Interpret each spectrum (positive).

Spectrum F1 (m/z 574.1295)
SMALL, 0-5%	112.048, 348.069, 462.102
MEDIUM, 5-30%	97.027 [C5H5O2+], 137.065, 227.066
LARGE, 30-100%	136.060, 574.127 [C19H25N7O12P+ precursor]
ID: Ion C19H25N7O12P+, likely [M+H]+ of C19H24N7O12P; structure open. (p = 0.99). Observed at 189 s.
Candidates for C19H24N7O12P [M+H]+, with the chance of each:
Nc1ncnc2c1ncn2C1OC(CO)C(OP(=O)(O)OCC2OC(n3ccc(=O)[nH]c3=O)C(O)C2O)C1O 0.25
Uridylyladenosine, Nc1ncnc2c1ncn2C1OC(COP(=O)(O)OC2C(CO)OC(n3ccc(=O)[nH]c3=O)C2O)C(O)C1O 0.17
not listed 0.58

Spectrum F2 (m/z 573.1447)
SMALL, 0-5%	438.095, 137.064, 226.084
MEDIUM, 5-30%	112.049 [C4H6N3O+], 348.068, 97.027 [C5H5O2+], 462.102, 244.089
LARGE, 30-100%	573.143 [C19H26N8O11P+ precursor], 136.061 [C5H6N5+]
ID: [M+H]+ of C19H25N8O11P; a weak lead is Nc1ccn(C2OC(CO)C(O)C2OP(=O)(O)OCC2OC(n3cnc4c(N)ncnc43)C(O)C2O)c(=O)n1 or something close to it. (p = 0.52). Observed at 188 s.
Candidates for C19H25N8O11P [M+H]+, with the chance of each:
Nc1ccn(C2OC(COP(=O)(O)OC3C(CO)OC(n4cnc5c(N)ncnc54)C3O)C(O)C2O)c(=O)n1 0.30
Nc1ccn(C2OC(CO)C(O)C2OP(=O)(O)OCC2OC(n3cnc4c(N)ncnc43)C(O)C2O)c(=O)n1 0.14
CpA, Nc1ccn(C2OC(CO)C(OP(=O)(O)OCC3OC(n4cnc5c(N)ncnc54)C(O)C3O)C2O)c(=O)n1 0.12
Nc1ccn(C2OC(COP(=O)(O)OC3C(O)C(CO)OC3n3cnc4c(N)ncnc43)C(O)C2O)c(=O)n1 0.07
not listed 0.37

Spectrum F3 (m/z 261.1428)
MEDIUM, 5-30%	86.095 [C5H12N+], 130.051 [C8H6N2+•], 158.994, 244.119, 84.044 [C4H6NO+], 198.112, 98.976, 177.005
LARGE, 30-100%	261.144 [C11H21N2O5+ precursor], 132.100 [C6H14NO2+]
ID: [M+H]+ of C11H20N2O5; a weak lead is gamma-Glutamylleucine, CC(C)CC(NC(=O)CCC(N)C(=O)O)C(=O)O or something close to it. Class: Carboxylic acids and derivatives. (p = 0.58). Observed at 190 s.
Candidates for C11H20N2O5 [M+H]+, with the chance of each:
gamma-Glutamylleucine, CC(C)CC(NC(=O)CCC(N)C(=O)O)C(=O)O 0.34
gamma-Glu-Ile, CCC(C)C(NC(=O)CCC(N)C(=O)O)C(=O)O 0.28
2-[[(4S)-4-amino-4-carboxybutanoyl]amino]hexanoic acid, CCCCC(NC(=O)CCC(N)C(=O)O)C(=O)O 0.07
not listed 0.31

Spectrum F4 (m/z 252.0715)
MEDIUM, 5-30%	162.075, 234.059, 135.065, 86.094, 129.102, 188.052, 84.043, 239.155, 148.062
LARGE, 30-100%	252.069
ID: Composition C9H10N5O4+; not identified further. A better scan would help confirm this. Observed at 196 s.

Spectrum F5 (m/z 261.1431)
SMALL, 0-5%	133.103, 195.017, 98.974
MEDIUM, 5-30%	86.095 [C5H12N+], 198.111 [C10H16NO3+ (loss of CH5NO2)], 84.042 [C4H6NO+], 244.117 [C11H18NO5+ (loss of NH3)], 130.047
LARGE, 30-100%	261.143 [C11H21N2O5+ precursor], 132.100 [C6H14NO2+]
ID: [M+H]+ of C11H20N2O5; a weak lead is 2-[[(4S)-4-amino-4-carboxybutanoyl]amino]hexanoic acid, CCCCC(NC(=O)CCC(N)C(=O)O)C(=O)O or something close to it. (p = 0.51). Observed at 192 s.
Candidates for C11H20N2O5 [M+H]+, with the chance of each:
gamma-Glutamylleucine, CC(C)CC(NC(=O)CCC(N)C(=O)O)C(=O)O 0.30
gamma-Glu-Ile, CCC(C)C(NC(=O)CCC(N)C(=O)O)C(=O)O 0.15
2-[[(4S)-4-amino-4-carboxybutanoyl]amino]hexanoic acid, CCCCC(NC(=O)CCC(N)C(=O)O)C(=O)O 0.08
not listed 0.47

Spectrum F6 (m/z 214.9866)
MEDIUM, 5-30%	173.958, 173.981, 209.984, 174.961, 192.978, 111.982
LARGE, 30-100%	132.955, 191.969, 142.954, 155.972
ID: Likely inorganic or metal-containing ion. (p = 0.80). Observed at 198 s.

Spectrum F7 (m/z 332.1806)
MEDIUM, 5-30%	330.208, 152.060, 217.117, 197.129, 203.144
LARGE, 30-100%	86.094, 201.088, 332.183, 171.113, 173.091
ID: Tentative composition C14H26N3O6+. Observed at 198 s.

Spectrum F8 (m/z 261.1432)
SMALL, 0-5%	98.974, 177.005, 245.121
MEDIUM, 5-30%	198.112 [C10H16NO3+ (loss of CH5NO2)], 244.116 [C11H18NO5+ (loss of NH3)], 84.043 [C4H6NO+], 130.049 [C5H8NO3+]
LARGE, 30-100%	261.143 [C11H21N2O5+ precursor], 132.101 [C6H14NO2+], 86.095 [C5H12N+]
ID: [M+H]+ of C11H20N2O5; a weak lead is 2-[[(4S)-4-amino-4-carboxybutanoyl]amino]hexanoic acid, CCCCC(NC(=O)CCC(N)C(=O)O)C(=O)O or something close to it. (p = 0.51). Observed at 191 s.
Candidates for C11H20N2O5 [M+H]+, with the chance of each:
gamma-Glutamylleucine, CC(C)CC(NC(=O)CCC(N)C(=O)O)C(=O)O 0.30
gamma-Glu-Ile, CCC(C)C(NC(=O)CCC(N)C(=O)O)C(=O)O 0.15
2-[[(4S)-4-amino-4-carboxybutanoyl]amino]hexanoic acid, CCCCC(NC(=O)CCC(N)C(=O)O)C(=O)O 0.08
not listed 0.47

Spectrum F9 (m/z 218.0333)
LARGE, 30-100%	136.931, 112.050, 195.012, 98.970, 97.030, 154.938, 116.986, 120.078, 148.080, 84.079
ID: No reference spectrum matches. No formula scored well. Observed at 187 s.

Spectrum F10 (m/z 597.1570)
MEDIUM, 5-30%	152.054 [C4H10NO5+], 204.022 [C5H6N3O6+], 462.067, 595.294
LARGE, 30-100%	136.059 [C4H10NO4+], 597.156 [C20H26N10O10P+ precursor], 268.103, 384.113, 252.072, 462.102
ID: Tentative composition C20H26N10O10P+. (p = 0.58). Observed at 194 s.
Candidates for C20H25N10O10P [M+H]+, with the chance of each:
Nc1ncnc2c1ncn2C1OC(COP(=O)(O)OC2C(CO)OC(n3cnc4c(N)ncnc43)C2O)C(O)C1O 0.15
Nc1ncnc2c1ncn2C1OC(COP(=O)(O)OC2C(O)C(CO)OC2n2cnc3c(N)ncnc32)C(O)C1O 0.06
Nc1nc2c(ncn2C2OC(CO)C(O)C2OP(=O)(O)OCC2OC(n3cnc4c(N)ncnc43)CC2O)c(=O)[nH]1 0.05
Nc1nc2c(ncn2C2OC(CO)CC2OP(=O)(O)COC2OC(n3cnc4c(N)ncnc43)C(O)C2O)c(=O)[nH]1 0.03
not listed 0.71

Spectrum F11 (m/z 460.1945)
SMALL, 0-5%	136.060, 129.100 [C6H13N2O+], 152.053 [C4H10NO5+]
MEDIUM, 5-30%	180.086, 194.102 [C8H12N5O+], 314.139 [C19H16N5+], 153.064 [C7H9N2O2+], 458.221
LARGE, 30-100%	313.139, 460.192 [C20H26N7O6+ precursor]
ID: Likely 5-methyltetrahydrofolic acid, CN1c2c(nc(N)[nH]c2=O)NCC1CNc1ccc(C(=O)NC(CCC(=O)O)C(=O)O)cc1 (C20H25N7O6, [M+H]+). (p = 0.76). Observed at 197 s.
Candidates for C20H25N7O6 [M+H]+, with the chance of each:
5-methyltetrahydrofolic acid, CN1c2c(nc(N)[nH]c2=O)NCC1CNc1ccc(C(=O)NC(CCC(=O)O)C(=O)O)cc1 0.76
not listed 0.24

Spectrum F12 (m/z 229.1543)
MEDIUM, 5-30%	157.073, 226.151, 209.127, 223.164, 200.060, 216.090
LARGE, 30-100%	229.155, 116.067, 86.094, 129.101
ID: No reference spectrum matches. No formula scored well. Observed at 199 s.

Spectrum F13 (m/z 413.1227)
MEDIUM, 5-30%	130.049 [C5H8NO3+], 278.068, 162.021 [C5H8NO3S+], 97.027 [C5H5O2+], 152.057 [C7H8N2O2+•], 242.047 [C10H12NO4S+], 218.048 [C9H8N5S+], 387.179
LARGE, 30-100%	136.060, 413.122 [C15H21N6O6S+ precursor]
ID: Tentative composition C15H21N6O6S+. (p = 0.56). Observed at 188 s.

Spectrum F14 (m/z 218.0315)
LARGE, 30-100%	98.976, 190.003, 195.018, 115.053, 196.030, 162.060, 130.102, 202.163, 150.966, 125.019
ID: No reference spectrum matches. No formula scored well. Observed at 200 s.

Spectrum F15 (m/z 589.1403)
MEDIUM, 5-30%	136.059 [C4H10NO4+], 112.049 [C4H6N3O+], 439.071, 462.102, 97.027 [C5H5O2+], 438.090, 586.274, 137.066, 309.036
LARGE, 30-100%	152.055 [C5H6N5O+]
ID: Ion C19H26N8O12P+, likely [M+H]+ of C19H25N8O12P; structure open. (p = 0.80). Observed at 187 s.
Candidates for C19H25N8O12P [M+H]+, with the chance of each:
Nc1ccn(C2OC(COP(=O)(O)OC3C(CO)OC(n4cnc5c(=O)[nH]c(N)nc54)C3O)C(O)C2O)c(=O)n1 0.32
Nc1ccn(C2OC(CO)C(OP(=O)(O)OCC3OC(n4cnc5c(=O)[nH]c(N)nc54)C(O)C3O)C2O)c(=O)n1 0.15
Nc1ccn(C2OC(COP(=O)(O)OC3C(O)C(CO)OC3n3cnc4c(=O)[nH]c(N)nc43)C(O)C2O)c(=O)n1 0.12
N=c1ccn(C2OC(CO)C(O)C2OP(=O)(O)OCC2OC(n3cnc4c(O)nc(=N)[nH]c43)C(O)C2O)c(O)n1 0.04
Nc1ccn(C2OC(COP(=O)(O)OCC3OC(n4cnc5c(=O)[nH]c(N)nc54)C(O)C3O)C(O)C2O)c(=O)n1 0.03
not listed 0.34

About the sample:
Organism: Mus musculus
Mass spectrometer: Bruker impact HD (Q-TOF)
Preparation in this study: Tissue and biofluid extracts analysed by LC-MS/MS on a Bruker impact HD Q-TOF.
Run details: time: embryonic day 17.5
Project: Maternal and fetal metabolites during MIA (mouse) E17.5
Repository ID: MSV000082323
